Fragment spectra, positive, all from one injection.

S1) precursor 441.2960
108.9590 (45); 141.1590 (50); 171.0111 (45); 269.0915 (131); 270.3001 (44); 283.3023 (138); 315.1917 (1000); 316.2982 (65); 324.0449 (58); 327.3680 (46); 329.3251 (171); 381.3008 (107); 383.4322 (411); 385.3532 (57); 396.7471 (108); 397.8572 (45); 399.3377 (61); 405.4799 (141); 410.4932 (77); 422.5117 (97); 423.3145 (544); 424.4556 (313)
Best ion formula, uncertain: C26H42NaO4+. Another ion of the same compound would help confirm this. tR 2272 s.

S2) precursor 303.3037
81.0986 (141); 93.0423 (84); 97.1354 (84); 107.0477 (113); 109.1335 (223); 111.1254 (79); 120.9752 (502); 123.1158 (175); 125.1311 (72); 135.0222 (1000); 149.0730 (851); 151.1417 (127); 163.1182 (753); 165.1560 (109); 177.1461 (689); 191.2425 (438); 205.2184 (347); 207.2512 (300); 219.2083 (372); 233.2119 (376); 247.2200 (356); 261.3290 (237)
Ion formula C22H39+; adduct and structure open. This scan alone may not settle the call. Some main peaks are unassigned, so the spectrum may be mixed. tR 2273 s.

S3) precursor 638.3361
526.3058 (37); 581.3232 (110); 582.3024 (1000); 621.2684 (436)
Best ion formula, uncertain: C33H54NO7P2+. Another ion of the same compound would help confirm this. Some main peaks are unassigned, so the spectrum may be mixed. tR 2276 s.

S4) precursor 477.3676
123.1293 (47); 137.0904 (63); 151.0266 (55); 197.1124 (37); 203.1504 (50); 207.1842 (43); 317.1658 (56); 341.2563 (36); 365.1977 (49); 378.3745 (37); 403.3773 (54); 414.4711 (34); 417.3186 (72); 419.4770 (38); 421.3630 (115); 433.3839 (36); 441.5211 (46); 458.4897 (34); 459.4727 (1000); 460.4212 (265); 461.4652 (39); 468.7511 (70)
Best ion formula, uncertain: C28H49N2O4+. This scan alone may not settle the call. Some main peaks are unassigned, so the spectrum may be mixed. tR 2283 s.

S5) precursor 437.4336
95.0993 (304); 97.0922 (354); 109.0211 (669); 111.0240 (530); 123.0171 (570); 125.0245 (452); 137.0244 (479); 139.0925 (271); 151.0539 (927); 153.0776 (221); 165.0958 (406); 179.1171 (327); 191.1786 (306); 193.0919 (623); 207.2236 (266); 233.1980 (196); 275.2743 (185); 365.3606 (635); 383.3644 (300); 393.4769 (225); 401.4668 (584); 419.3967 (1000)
Ion formula C29H57O2+; adduct and structure open. This scan alone may not settle the call. Some main peaks are unassigned, so the spectrum may be mixed. tR 2284 s.

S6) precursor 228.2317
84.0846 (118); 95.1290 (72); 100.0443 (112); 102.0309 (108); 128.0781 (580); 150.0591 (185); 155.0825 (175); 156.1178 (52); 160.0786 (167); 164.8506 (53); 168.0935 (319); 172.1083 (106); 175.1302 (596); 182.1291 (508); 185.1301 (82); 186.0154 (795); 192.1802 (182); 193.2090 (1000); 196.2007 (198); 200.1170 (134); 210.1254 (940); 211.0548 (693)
Best ion formula, uncertain: C14H30NO+. This scan alone may not settle the call. Some main peaks are unassigned, so the spectrum may be mixed. tR 2287 s.

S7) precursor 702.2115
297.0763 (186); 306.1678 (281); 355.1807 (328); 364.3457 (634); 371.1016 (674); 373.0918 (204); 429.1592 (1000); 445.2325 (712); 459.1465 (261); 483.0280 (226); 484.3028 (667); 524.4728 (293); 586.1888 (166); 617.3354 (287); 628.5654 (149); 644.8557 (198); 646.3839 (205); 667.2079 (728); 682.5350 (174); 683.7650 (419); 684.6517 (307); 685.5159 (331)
Likely siloxane background ion. This scan alone may not settle the call. (p = 0.90). tR 2289 s.

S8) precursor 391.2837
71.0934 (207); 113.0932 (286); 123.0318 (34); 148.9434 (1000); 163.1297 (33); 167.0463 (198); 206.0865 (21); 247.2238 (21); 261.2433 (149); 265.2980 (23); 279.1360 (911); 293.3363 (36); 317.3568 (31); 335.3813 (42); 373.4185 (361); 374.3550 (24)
Best ion formula, uncertain: C24H39O4+. Some main peaks are unassigned, so the spectrum may be mixed. tR 2296 s.

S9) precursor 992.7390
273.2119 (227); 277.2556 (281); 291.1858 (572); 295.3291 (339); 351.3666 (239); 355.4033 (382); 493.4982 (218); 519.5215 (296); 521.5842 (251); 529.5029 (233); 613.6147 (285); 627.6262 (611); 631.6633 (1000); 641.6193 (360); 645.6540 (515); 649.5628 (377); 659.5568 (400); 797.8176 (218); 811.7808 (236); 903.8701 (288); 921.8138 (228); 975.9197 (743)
Best ion formula, uncertain: C57H102NO12+. This scan alone may not settle the call. tR 2302 s.

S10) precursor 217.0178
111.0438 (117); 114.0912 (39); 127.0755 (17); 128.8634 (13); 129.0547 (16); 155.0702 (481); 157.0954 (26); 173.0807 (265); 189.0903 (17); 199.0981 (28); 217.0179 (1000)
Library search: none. No confident formula. Fragments with one fitting formula: 111.0438 C6H7O2+. tR 2302 s.

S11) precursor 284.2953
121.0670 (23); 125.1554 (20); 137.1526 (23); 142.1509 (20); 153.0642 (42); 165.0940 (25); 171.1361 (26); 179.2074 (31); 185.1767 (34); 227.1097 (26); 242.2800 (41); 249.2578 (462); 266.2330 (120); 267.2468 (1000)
Best ion formula, uncertain: C18H38NO+. This scan alone may not settle the call. Some main peaks are unassigned, so the spectrum may be mixed. tR 2305 s.

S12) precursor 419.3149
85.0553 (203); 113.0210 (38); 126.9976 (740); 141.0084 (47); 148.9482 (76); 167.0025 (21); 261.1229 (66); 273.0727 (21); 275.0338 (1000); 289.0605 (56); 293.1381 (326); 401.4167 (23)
Best ion formula, uncertain: C26H43O4+. This scan alone may not settle the call. Some main peaks are unassigned, so the spectrum may be mixed. tR 2309 s.

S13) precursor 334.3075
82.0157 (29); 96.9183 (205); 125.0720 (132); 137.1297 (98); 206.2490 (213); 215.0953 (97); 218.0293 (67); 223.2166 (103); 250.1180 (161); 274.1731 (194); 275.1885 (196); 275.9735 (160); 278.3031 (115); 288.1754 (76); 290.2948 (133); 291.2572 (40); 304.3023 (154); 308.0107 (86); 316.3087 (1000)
Best ion formula, uncertain: C20H41NNaO+. Another ion of the same compound would help confirm this. Some main peaks are unassigned, so the spectrum may be mixed. tR 2318 s.

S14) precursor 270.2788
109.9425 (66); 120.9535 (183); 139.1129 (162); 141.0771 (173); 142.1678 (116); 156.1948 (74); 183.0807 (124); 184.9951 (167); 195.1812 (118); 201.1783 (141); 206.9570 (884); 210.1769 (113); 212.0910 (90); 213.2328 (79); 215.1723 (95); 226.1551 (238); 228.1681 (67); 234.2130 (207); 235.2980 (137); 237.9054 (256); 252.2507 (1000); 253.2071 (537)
Best ion formula, uncertain: C17H36NO+. Some main peaks are unassigned, so the spectrum may be mixed. tR 2322 s.

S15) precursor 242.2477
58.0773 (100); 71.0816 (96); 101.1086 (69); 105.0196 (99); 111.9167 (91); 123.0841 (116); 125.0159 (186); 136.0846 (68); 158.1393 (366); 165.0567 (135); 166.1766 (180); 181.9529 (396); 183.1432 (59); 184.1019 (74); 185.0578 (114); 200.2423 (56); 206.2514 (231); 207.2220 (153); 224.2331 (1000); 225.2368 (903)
Best ion formula, uncertain: C15H32NO+. This scan alone may not settle the call. Some main peaks are unassigned, so the spectrum may be mixed. tR 2325 s.

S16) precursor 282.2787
95.0853 (85) C7H11+; 97.1009 (131) C7H13+; 100.0755 (57) C5H10NO+; 109.1010 (68) C8H13+; 111.0803 (47) C7H11O+; 111.1167 (98) C8H15+; 114.0912 (104) C6H12NO+; 121.1011 (68) C9H13+; 123.1168 (41) C9H15+; 125.0961 (48) C8H13O+; 128.1070 (87) C7H14NO+; 135.1169 (119) C10H15+; 139.1117 (51) C9H15O+; 142.1227 (62) C8H16NO+; 149.1325 (106) C11H17+; 156.1383 (50) C9H18NO+; 163.1482 (68); 170.1540 (42) C10H20NO+; 177.1640 (47); 247.2422 (359) C18H31+; 265.2525 (321) C18H33O+; 282.2792 (1000) C18H36NO+ precursor
A weak lead: FA 18:1 amide, C18H35NO, [M+H]+. (p = 0.61). tR 2334 s.

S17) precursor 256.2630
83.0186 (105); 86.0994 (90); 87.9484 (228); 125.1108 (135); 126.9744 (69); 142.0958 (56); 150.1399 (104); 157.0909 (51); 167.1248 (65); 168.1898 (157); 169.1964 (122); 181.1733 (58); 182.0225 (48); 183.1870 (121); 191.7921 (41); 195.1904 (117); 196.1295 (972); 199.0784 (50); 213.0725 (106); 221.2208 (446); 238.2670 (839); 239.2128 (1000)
Best ion formula, uncertain: C16H34NO+. Some main peaks are unassigned, so the spectrum may be mixed. tR 2338 s.

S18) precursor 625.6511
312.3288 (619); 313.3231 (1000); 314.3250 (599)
Best ion formula, uncertain: C40H83N2O2+. The selected precursor is its M+2 isotope peak. tR 2346 s.

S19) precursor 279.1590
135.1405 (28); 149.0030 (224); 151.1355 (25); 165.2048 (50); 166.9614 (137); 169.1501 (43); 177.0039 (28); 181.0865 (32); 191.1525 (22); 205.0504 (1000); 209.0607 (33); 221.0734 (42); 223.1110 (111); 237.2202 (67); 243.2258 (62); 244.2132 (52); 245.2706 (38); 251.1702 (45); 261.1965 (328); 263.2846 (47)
Ion formula C16H23O4+; adduct and structure open. This scan alone may not settle the call. Some main peaks are unassigned, so the spectrum may be mixed. tR 2348 s.

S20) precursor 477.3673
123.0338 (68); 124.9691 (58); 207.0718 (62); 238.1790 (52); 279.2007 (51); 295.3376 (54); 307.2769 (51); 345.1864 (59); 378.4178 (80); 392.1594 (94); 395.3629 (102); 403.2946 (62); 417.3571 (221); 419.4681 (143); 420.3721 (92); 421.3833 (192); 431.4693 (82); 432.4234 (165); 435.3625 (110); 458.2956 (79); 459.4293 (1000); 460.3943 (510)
Best ion formula, uncertain: C28H49N2O4+. This scan alone may not settle the call. Some main peaks are unassigned, so the spectrum may be mixed. tR 2353 s.

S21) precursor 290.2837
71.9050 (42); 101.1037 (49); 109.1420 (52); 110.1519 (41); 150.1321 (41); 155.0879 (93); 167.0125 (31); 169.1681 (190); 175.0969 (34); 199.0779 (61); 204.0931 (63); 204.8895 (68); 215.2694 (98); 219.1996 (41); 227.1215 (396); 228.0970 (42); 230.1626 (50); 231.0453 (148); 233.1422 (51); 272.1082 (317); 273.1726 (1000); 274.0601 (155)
Best ion formula, uncertain: C20H36N+. Some main peaks are unassigned, so the spectrum may be mixed. tR 2358 s.

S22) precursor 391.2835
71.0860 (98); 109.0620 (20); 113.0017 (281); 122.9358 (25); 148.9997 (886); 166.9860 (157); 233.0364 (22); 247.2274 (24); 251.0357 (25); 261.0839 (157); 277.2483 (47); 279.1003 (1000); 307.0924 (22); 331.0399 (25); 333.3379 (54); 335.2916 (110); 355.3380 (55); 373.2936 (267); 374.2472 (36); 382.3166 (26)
Best ion formula, uncertain: C24H39O4+. Some main peaks are unassigned, so the spectrum may be mixed. tR 2361 s.

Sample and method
Species: Homo sapiens
Acquired on: LTQ Orbitrap Velos
Run details: time: 18 hours; treatment: MERS-CoV delta4b mutant infection; material: Calu-3 2B4 cells; method: lipidomics, positive mode
Project: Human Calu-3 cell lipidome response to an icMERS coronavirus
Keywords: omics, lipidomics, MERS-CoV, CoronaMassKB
